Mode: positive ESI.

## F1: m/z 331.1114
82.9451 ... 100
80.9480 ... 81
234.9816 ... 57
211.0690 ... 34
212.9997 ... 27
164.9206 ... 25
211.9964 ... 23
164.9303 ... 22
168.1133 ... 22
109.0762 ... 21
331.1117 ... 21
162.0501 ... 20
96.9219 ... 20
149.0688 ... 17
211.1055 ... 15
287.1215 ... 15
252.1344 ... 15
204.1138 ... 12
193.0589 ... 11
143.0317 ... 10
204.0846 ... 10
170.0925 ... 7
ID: The ion is C11H20N2NaO8+. This ion alone may not settle the call. Much of the strong signal is not assigned to this ion. Elutes at 19 s.

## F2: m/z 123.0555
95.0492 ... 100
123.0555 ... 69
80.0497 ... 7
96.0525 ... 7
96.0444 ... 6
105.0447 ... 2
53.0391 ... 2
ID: The ion is C6H7N2O+. Elutes at 21 s.

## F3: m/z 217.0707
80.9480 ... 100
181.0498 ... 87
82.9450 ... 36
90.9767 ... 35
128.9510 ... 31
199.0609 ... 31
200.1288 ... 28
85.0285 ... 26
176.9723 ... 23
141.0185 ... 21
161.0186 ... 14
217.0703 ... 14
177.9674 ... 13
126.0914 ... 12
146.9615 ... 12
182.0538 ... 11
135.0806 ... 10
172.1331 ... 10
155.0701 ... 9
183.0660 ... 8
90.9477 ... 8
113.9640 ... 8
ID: Best ion formula, uncertain: C9H13O6+. Much of the strong signal is not assigned to this ion. Elutes at 37 s.

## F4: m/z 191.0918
137.0601 ... 100 [C8H9O2+ (loss of 3 H2O)]
173.0812 ... 32 [C8H13O4+ (loss of H2O)]
155.0703 ... 30 [C8H11O3+ (loss of 2 H2O)]
109.0649 ... 27 [C7H9O+ (loss of CH6O4)]
129.0187 ... 20 [C5H5O4+ (loss of C3H10O)]
167.9772 ... 19
127.0756 ... 16 [C7H11O2+ (loss of CH2O2 + H2O)]
81.0700 ... 13 [C6H9+]
111.0442 ... 10 [C6H7O2+ (loss of C2H8O3)]
150.9298 ... 9
109.9033 ... 9
168.9402 ... 9
97.0648 ... 8 [C6H9O+ (loss of C2H6O4)]
138.0634 ... 8
146.0275 ... 8
139.9825 ... 7
76.0218 ... 7
123.9646 ... 7
139.0029 ... 6
116.9662 ... 6
105.9632 ... 6
174.0843 ... 6
ID: Ion C8H15O5+, likely [M+H]+ of C8H14O5; structure open. Elutes at 44 s.

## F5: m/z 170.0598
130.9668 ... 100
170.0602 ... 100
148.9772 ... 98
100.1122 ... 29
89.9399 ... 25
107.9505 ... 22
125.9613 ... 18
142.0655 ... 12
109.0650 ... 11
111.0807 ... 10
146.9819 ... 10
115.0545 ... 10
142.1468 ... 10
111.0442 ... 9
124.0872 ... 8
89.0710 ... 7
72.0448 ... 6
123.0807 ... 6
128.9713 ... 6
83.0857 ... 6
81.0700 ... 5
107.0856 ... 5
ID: The ion is C11H8NO+. A better scan would help confirm this. Much of the strong signal is not assigned to this ion. Elutes at 62 s.

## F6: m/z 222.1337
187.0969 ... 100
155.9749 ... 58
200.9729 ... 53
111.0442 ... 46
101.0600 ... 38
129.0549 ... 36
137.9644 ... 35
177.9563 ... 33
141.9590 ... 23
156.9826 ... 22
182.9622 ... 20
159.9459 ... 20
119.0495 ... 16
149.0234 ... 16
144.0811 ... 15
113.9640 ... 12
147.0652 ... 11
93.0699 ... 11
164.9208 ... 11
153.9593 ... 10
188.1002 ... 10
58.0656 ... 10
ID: Ion C9H20NO5+, likely [M+NH4]+ of C9H16O5; structure open. Much of the strong signal is not assigned to this ion. Elutes at 135 s.

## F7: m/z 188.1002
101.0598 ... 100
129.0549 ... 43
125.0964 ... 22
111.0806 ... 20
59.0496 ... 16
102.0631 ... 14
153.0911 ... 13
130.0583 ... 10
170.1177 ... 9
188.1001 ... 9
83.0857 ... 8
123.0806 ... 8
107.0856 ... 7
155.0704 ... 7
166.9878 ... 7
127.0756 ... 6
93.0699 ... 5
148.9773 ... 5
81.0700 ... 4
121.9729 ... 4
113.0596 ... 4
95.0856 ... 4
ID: By mass alone: 59.0496 C3H7O+. No confident formula. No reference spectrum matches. Elutes at 151 s.

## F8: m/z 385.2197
385.2197 ... 100 [precursor]
159.1169 ... 11 [C12H15+]
337.1053 ... 4
89.0597 ... 4 [C4H9O2+]
134.0855 ... 3
87.0440 ... 3 [C4H7O2+]
68.9981 ... 3 [C3HO2+]
66.9828 ... 3
ID: Best ion formula, uncertain: C18H34NaO7+. This ion alone may not settle the call. Elutes at 186 s.

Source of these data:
Organism: Homo sapiens
Acquired on: Q Exactive
Study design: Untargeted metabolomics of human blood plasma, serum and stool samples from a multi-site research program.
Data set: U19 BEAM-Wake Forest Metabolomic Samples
